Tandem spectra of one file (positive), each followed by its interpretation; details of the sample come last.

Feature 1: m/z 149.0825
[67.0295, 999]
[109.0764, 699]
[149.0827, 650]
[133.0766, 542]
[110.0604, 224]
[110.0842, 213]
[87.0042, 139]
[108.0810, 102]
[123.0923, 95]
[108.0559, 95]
Fragments with one fitting formula: 108.0810 C7H10N+, 67.0295 C3H3N2+. Elutes at 446 s.

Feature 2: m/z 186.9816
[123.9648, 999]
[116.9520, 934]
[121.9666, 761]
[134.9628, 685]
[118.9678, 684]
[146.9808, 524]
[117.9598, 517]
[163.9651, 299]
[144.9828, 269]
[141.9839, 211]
Reads as inorganic or metal-containing ion. Elutes at 373 s.

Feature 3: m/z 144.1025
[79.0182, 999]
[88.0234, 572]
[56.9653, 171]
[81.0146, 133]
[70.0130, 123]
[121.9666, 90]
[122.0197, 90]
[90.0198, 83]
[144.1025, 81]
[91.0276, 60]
Best ion formula, uncertain: C7H14NO2+. Much of the strong signal is not assigned to this ion. Elutes at 209 s.

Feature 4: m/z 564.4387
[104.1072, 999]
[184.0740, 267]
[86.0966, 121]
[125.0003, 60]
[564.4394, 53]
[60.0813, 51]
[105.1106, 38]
C30H63NO6P+; most likely C30H62NO6P as [M+H]+. No structure assigned. Likely class: Glycerophospholipids. Elutes at 316 s.
Fragment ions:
  564.4394 precursor
  184.0740 C5H15NO4P+
  125.0003 C2H6O4P+
  104.1072 C5H14NO+
  86.0966 C5H12N+
  60.0813 C3H10N+

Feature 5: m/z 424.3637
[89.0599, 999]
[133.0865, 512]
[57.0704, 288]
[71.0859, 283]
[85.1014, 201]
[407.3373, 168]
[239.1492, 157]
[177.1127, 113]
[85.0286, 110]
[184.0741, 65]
Tentatively Laureth-5, CCCCCCCCCCCCOCCOCCOCCOCCOCCO or a related isomer (C22H46O6, [M+NH4]+). Likely class: Organooxygen compounds. Elutes at 329 s.
Candidates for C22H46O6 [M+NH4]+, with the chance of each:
  0.69 Laureth-5, CCCCCCCCCCCCOCCOCCOCCOCCOCCO
  0.07 CCCCCC(C)CCCCCOCCOCCOCCOCCOCCO
  0.06 CCCCCCCCC(C)CCOCCOCCOCCOCCOCCO
  0.03 CCCCCCC(C)CCCCOCCOCCOCCOCCOCCO
  0.15 not listed
Fragment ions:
  407.3373 C22H47O6+
  239.1492 C10H23O6+
  85.1014 C6H13+
  85.0286 C4H5O2+
  71.0859 C5H11+
  57.0704 C4H9+

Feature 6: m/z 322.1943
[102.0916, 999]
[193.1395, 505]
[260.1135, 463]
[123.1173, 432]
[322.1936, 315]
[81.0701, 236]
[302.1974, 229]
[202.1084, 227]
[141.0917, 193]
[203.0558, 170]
Fragments with one fitting formula: 123.1173 C9H15+, 81.0701 C6H9+. Elutes at 118 s.

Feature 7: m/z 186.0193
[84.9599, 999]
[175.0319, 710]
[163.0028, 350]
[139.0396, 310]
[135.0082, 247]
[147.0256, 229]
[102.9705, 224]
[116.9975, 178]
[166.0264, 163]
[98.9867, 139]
Probably not a sample metabolite as such: calcium adduct ion, CaC4H8N3O3+. Elutes at 20 s.

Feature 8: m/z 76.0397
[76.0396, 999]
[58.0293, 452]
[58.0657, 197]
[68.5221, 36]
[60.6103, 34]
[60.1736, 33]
C2H6NO2+; most likely C2H5NO2 as [M+H]+. No structure assigned. Likely class: Carboxylic acids and derivatives. Elutes at 334 s.
Candidates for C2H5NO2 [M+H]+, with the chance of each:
  0.45 Glycine, NCC(=O)O
  0.55 not listed
Fragment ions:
  76.0396 precursor
  58.0293 C2H4NO+

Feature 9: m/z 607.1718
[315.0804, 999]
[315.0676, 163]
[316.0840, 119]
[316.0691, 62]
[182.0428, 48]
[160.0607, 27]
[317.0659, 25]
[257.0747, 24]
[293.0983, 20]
Tentatively EDTA, O=C(O)CN(CCN(CC(=O)O)CC(=O)O)CC(=O)O or a related isomer (C10H16N2O8, [2M+Na]+). This ion alone may not settle the call. Elutes at 26 s.
Fragment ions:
  182.0428 C6H9NNaO4+

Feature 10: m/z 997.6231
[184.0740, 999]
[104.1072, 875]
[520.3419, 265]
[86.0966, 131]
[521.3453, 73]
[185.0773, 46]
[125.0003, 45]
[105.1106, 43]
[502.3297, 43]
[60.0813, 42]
Fragments with one fitting formula: 104.1072 C5H14NO+, 86.0966 C5H12N+. Commonly read as 104.1072 (choline), though other structures fit. Elutes at 301 s.

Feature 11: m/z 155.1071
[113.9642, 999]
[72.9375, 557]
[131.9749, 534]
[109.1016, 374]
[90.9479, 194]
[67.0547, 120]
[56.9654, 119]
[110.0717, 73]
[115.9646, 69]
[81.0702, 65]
C9H15O2+; most likely C9H14O2 as [M+H]+. No structure assigned. Much of the strong signal is not assigned to this ion. Elutes at 144 s.

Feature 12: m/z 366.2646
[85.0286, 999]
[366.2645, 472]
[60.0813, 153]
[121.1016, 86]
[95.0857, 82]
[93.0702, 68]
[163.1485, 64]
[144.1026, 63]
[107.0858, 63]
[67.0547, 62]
A weak lead: CAR 14:3, C21H35NO4, [M+H]+. Elutes at 257 s.
Fragment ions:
  366.2645 precursor
  163.1485 C12H19+
  144.1026 C7H14NO2+
  121.1016 C9H13+
  107.0858 C8H11+
  95.0857 C7H11+
  93.0702 C7H9+
  85.0286 C4H5O2+
  67.0547 C5H7+
  60.0813 C3H10N+

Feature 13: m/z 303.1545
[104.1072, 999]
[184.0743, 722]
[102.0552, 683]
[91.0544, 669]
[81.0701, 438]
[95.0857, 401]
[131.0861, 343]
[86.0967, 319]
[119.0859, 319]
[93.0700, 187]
Tentative formulas, best first: C13H23N2O6+ (100% of fragment height). Fragments with one fitting formula: 131.0861 C10H11+, 119.0859 C9H11+, 104.1072 C5H14NO+, 102.0552 C4H8NO2+, 95.0857 C7H11+, 93.0700 C7H9+, 91.0544 C7H7+, 86.0967 C5H12N+, 81.0701 C6H9+. Commonly read as 104.1072 (choline), 91.0544 (benzyl or tropylium), though other structures fit. Elutes at 316 s.

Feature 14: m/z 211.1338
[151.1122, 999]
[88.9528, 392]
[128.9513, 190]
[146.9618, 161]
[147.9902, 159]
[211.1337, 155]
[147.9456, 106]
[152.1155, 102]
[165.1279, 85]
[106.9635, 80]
C12H19O3+; most likely C12H18O3 as [M+H]+. No structure assigned. Elutes at 284 s.

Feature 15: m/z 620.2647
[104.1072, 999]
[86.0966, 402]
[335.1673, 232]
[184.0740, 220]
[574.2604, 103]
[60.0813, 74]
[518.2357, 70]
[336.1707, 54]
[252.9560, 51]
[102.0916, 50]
Neutral losses: CH2O2 to 574.2604. Fragments with one fitting formula: 104.1072 C5H14NO+, 86.0966 C5H12N+, 60.0813 C3H10N+. Commonly read as 104.1072 (choline), though other structures fit. Elutes at 300 s.

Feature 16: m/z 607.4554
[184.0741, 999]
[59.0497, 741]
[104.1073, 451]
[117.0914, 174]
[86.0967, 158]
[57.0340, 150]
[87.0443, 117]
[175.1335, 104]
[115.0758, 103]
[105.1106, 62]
Fragments with one fitting formula: 115.0758 C6H11O2+, 104.1073 C5H14NO+, 87.0443 C4H7O2+, 86.0967 C5H12N+, 59.0497 C3H7O+, 57.0340 C3H5O+. Commonly read as 104.1073 (choline), though other structures fit. Elutes at 343 s.

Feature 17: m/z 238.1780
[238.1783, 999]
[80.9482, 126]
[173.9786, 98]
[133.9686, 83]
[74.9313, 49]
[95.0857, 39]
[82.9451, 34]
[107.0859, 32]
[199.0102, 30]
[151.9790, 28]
Composition C12H25NNaO2+; not identified further. This ion alone may not settle the call. Elutes at 205 s.

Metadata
Organism: Mus musculus
MS platform: Q Exactive
Preparation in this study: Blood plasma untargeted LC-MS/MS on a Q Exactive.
Run details: material: blood plasma; time: 10 weeks
Title: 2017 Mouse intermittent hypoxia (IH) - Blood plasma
